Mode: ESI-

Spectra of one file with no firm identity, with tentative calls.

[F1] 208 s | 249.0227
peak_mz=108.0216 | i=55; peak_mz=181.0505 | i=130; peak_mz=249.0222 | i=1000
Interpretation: Composition C12H9O4S-; not identified further. May be an in-source fragment.

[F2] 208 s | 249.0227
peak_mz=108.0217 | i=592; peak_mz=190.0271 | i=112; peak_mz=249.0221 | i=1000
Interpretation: C12H9O4S-; most likely C12H10O4S as [M-H]-. No structure assigned. A better scan would help confirm this.
Chance of each structure for C12H10O4S [M-H]-: Bisphenol S, O=S(=O)(c1ccc(O)cc1)c1ccc(O)cc1, p=0.14; none of these, p=0.86
Peak formulas, by exact mass: 108.0217 C6H4O2-•; 190.0271 C10H6O4-•; 249.0221 C12H9O4S- precursor

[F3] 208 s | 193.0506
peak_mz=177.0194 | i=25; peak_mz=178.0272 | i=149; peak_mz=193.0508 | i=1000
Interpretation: C10H9O4-; most likely C10H10O4 as [M-H]-. No structure assigned.
Peak formulas, by exact mass: 177.0194 C9H5O4- loss of CH4; 178.0272 C9H6O4-•; 193.0508 C10H9O4- precursor
